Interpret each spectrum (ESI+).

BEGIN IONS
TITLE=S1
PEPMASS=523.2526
105.073 6
113.029 6
119.088 5
131.088 6
145.105 7
147.119 14 C11H15+
149.131 5 C11H17+
159.115 5
169.106 6
175.114 46 C12H15O+
176.113 11
188.072 6
195.120 8
197.134 5 C15H17+
201.093 6 C13H13O2+
225.136 6 C9H21O6+
227.141 5
229.122 6 C15H17O2+
235.132 5 C14H19O3+
241.162 5
247.138 5
248.142 5
252.190 5
253.197 5 C19H25+
265.189 8
269.187 10
273.134 5 C13H21O6+
275.184 6 C14H27O5+
283.200 7
293.180 8
311.200 32 C21H27O2+
312.197 7
329.209 100 C21H29O3+
330.209 22
347.219 15 C21H31O4+
523.248 29
END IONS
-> Best ion formula, uncertain: C27H39O10+. This ion alone may not settle the call. Estimated probability 0.60. RT 3.5 min.

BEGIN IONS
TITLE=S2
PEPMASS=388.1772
105.076 17
107.052 6 C4H11OS+
108.012 9 C2H6NO2S+
109.104 9
119.088 13
126.023 100 C2H8NO3S+
126.056 6 C6H8NO2+
129.068 8 C10H9+
131.088 16
133.100 10 C10H13+
135.084 7 C6H15OS+
143.088 32 C8H15S+
145.104 10 C8H17S+
147.082 7 C10H11O+
155.087 7 C12H11+
156.093 9
157.104 25 C9H17S+
159.080 6 C11H11O+
159.115 9
161.097 11 C11H13O+
170.107 6
171.120 7 C10H19S+
175.080 8 C8H15O2S+
183.115 10 C14H15+
185.097 12 C13H13O+
185.133 49 C14H17+
186.141 8
189.088 7
199.119 9
199.151 22 C12H23S+
203.145 6
209.133 6 C16H17+
227.145 19
245.154 10 C16H21O2+
327.075 13
328.082 6
END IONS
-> Best ion formula, uncertain: C18H30NO6S+. Estimated probability 0.54. RT 3.5 min.

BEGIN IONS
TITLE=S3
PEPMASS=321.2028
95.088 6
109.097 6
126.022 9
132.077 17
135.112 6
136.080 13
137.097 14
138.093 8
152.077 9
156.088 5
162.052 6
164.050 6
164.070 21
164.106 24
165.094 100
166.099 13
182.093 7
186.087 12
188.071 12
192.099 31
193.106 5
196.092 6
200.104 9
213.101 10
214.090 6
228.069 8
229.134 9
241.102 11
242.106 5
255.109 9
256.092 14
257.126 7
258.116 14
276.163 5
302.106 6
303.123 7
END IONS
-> The ion is C19H29O4+. A better scan would help confirm this. Much of the strong signal is not assigned to this ion. RT 3.6 min.

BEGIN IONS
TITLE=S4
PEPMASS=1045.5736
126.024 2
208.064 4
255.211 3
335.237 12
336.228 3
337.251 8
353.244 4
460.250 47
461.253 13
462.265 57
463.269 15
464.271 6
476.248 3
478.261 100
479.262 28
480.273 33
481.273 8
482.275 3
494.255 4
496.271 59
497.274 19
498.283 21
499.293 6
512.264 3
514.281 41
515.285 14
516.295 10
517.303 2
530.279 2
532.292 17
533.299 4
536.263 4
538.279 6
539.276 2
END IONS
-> Best ion formula, uncertain: C52H89N2O15S2+. This ion alone may not settle the call. Estimated probability 0.76. RT 3.6 min.

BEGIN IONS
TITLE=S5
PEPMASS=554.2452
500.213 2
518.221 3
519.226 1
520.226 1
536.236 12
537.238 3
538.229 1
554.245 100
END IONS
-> Neutral losses: H2O to 536.236, 3 H2O to 500.213. RT 3.7 min.

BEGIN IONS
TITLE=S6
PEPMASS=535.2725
126.025 7
148.006 10
159.117 4 C12H15+
161.135 3
199.145 3
208.067 9
209.135 8
213.163 6
227.143 4
227.173 3
228.149 3
241.199 3
319.239 11
320.245 3
337.251 42
338.256 8
339.252 3
395.252 4 C24H36NaO3+
413.266 6
462.266 100
463.176 3
463.272 25
464.245 9
464.279 9
474.244 3
480.279 9
481.286 5
484.249 8
500.215 23
501.213 8
502.211 4
502.255 7
518.222 14
519.236 5 C26H40NaO7S+
520.231 5
520.268 6
END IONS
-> Best ion formula, uncertain: C27H44NaO7S+. This ion alone may not settle the call. Estimated probability 0.71. RT 3.8 min.

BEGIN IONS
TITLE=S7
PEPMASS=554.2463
111.082 1 C7H11O+
148.002 1
149.138 1
184.067 2
223.071 1 C10H11N2O4+
236.142 1
241.092 1 C8H17O8+
241.125 1 C16H17O2+
251.176 1 C14H23N2O2+
256.119 1 C12H18NO5+
282.195 1 C18H24N3+
301.108 2 C17H17O5+
316.073 1
374.114 1
413.259 1 C28H33N2O+
429.155 3 C23H25O8+
429.230 1 C25H33O6+
431.145 1
432.169 1 C22H26NO8+
484.249 1 C26H34N3O6+
500.219 4 C29H30N3O5+
501.223 1
516.190 1
518.204 2
518.234 2 C29H32N3O6+
519.237 1
520.267 1
534.155 1
536.161 2
536.237 11 C29H34N3O7+
537.177 1
537.239 4
539.230 1
542.175 1
552.271 1
554.246 100 precursor
END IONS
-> Best ion formula, uncertain: C29H36N3O8+. A better scan would help confirm this. Estimated probability 0.72. RT 4.2 min.

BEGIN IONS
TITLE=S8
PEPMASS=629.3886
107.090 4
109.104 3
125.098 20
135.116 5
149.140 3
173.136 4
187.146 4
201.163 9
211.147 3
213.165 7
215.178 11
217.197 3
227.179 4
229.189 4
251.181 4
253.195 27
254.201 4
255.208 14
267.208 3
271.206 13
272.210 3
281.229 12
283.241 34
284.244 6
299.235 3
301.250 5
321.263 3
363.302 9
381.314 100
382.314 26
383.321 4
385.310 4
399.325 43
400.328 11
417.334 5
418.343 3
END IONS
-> Best ion formula, uncertain: C33H57O11+. RT 4.5 min.

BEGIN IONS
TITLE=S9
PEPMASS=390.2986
100.080 20
133.106 26
135.116 21 C10H15+
143.088 18
145.104 26
147.117 24 C11H15+
149.136 23
157.104 32
159.121 47
169.104 20 C13H13+
173.137 25
177.128 21 C12H17O+
178.120 19
183.115 27
185.133 44 C14H17+
199.147 53 C15H19+
209.131 68 C16H17+
211.150 51 C16H19+
212.155 20
213.165 74 C16H21+
215.178 23 C16H23+
225.165 26
227.139 69
227.182 56 C17H23+
228.182 17
229.157 18 C16H21O+
239.182 23
241.162 36
241.192 21
256.109 17
295.241 30 C22H31+
319.211 23
319.240 46 C24H31+
337.252 100 C24H33O+
354.278 64 C24H36NO+
355.277 30
END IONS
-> Best ion formula, uncertain: C24H40NO3+. Estimated probability 0.68. RT 4.6 min.
Chance of each structure for C24H41NO4 [M+H-H2O]+: CC(CCC(N)=O)C1CCC2C3C(O)CC4CC(O)CCC4(C)C3CC(O)C12C 47%; something else 53%

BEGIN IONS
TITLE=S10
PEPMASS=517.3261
126.023 42 C2H8NO3S+
147.117 10 C11H15+
149.135 11
159.120 11 C9H19S+
161.133 13 C12H17+
163.151 7
175.149 15 C13H19+
185.131 8 C14H17+
199.149 13 C15H19+
201.163 40 C15H21+
208.065 46 C7H14NO4S+
209.134 18
211.148 7 C16H19+
213.166 16
215.179 26 C16H23+
227.142 25 C16H19O+
227.179 10 C17H23+
229.158 10 C16H21O+
241.195 11 C18H25+
243.175 9 C17H23O+
262.110 7
288.124 8 C13H22NO4S+
302.139 9 C14H24NO4S+
319.241 17
320.244 8
321.256 18
337.252 43
338.257 14
339.267 35
354.172 10
462.267 47
463.267 16
464.281 100 C26H42NO4S+
465.287 30
466.281 11
502.226 26
END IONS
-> [M+NH4]+ of C26H45NO6S; best candidate, uncertain: Taurodeoxycholic acid, CC(CCC(=O)NCCS(=O)(=O)O)C1CCC2C3CCC4CC(O)CCC4(C)C3CC(O)C12C. Likely class: Steroids and steroid derivatives. Estimated probability 0.57. RT 4.6 min.
Chance of each structure for C26H45NO6S [M+NH4]+: Taurodeoxycholic acid, CC(CCC(=O)NCCS(=O)(=O)O)C1CCC2C3CCC4CC(O)CCC4(C)C3CC(O)C12C 57%; CC(CCC(=O)NCCS(=O)(=O)O)C1CCC2C3C(O)CC4CCCCC4(C)C3CC(O)C12C 5%; CC(CCC(=O)NCCS(=O)(=O)O)C1CCC2C1C(C)CC1C2C(O)CC2CC(O)CCC21C 4%; something else 34%

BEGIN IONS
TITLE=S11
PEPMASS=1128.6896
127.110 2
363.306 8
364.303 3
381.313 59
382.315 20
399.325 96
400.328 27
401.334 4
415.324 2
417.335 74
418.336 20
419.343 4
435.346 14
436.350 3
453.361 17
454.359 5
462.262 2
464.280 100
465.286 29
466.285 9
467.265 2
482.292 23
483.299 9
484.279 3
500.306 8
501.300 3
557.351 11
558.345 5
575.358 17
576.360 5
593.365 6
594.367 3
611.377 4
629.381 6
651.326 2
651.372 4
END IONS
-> Best ion formula, uncertain: C58H102N3O14S2+. This ion alone may not settle the call. Estimated probability 0.90. RT 4.7 min.

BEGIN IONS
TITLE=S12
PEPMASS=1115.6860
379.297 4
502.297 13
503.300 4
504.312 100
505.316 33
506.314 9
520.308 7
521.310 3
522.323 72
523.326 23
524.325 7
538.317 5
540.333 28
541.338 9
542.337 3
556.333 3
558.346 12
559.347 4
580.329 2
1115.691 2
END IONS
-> The ion is C58H103N2O14S2+. RT 4.8 min.

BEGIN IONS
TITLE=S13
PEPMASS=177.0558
111.047 4
121.031 51
122.033 4
149.025 100 C8H5O3+
150.028 12
151.030 2
167.039 3
END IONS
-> The ion is C10H9O3+. A better scan would help confirm this. Estimated probability 0.94. RT 4.9 min.
Chance of each structure for C10H10O4 [M+H-H2O]+: Monoethyl phthalate, CCOC(=O)c1ccccc1C(=O)O 29%; something else 71%

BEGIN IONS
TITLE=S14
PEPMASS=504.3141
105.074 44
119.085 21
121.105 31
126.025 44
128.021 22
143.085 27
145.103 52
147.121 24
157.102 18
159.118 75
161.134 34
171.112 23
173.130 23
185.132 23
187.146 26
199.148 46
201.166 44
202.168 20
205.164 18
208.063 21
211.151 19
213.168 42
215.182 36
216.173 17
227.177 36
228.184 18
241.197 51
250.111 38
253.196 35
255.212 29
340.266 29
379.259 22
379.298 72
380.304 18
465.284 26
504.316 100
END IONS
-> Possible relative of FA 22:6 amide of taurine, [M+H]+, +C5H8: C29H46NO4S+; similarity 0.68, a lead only. RT 4.9 min.

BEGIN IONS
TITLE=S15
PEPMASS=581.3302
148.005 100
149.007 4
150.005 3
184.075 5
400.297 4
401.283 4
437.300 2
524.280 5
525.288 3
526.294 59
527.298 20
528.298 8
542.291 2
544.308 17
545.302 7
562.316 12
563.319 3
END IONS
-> Ion C29H51NNaO7S+, likely [M+Na]+ of C29H51NO7S; structure open. Likely class: Steroids and steroid derivatives. The selected precursor is its M+1 isotope peak. Estimated probability 0.88. RT 4.9 min.

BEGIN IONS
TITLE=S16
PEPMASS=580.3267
148.005 100
150.001 4
213.166 5
215.182 5
225.166 5
227.178 5
239.179 4
241.195 18
251.181 10
253.196 8
255.206 6
267.211 15
268.214 5
271.205 6
293.226 9
307.244 8
309.257 7
349.288 65
350.292 18
367.295 18 C24H40NaO+
368.301 6
379.299 4
385.307 6
506.315 4
524.275 22
525.284 6
526.293 67
527.298 23
528.289 8
542.292 9
544.302 22
545.308 8
560.300 4
562.308 10
563.324 5
578.307 4
END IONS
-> Ion C29H51NNaO7S+, likely [M+Na]+ of C29H51NO7S; structure open. Likely class: Steroids and steroid derivatives. Estimated probability 0.86. RT 5.0 min.
Chance of each structure for C29H51NO7S [M+Na]+: CC(CCCC(C)C1CCC2C3C(O)CC4CC(O)CCC4(C)C3CC(O)C12C)C(=O)NCCS(=O)(=O)O 18%; COC1CC2CCC(C(O)CC3CC(O)CCC32C)C2CCC(C(C)CCC(=O)NCCS(=O)(=O)O)C12C 6%; CC(CCC(O)C(C)C(=O)NCCS(=O)(=O)O)C1CCC2C3C(O)CC4CC(O)CCC4(C)C3CCC12C (in silico) 3%; something else 73%

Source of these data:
Source given for the study: animalia
Mass spectrometer: maXis
Preparation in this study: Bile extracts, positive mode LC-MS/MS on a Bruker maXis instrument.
Method: positive mode LC-MS/MS, maXis
Material: bile
Dataset: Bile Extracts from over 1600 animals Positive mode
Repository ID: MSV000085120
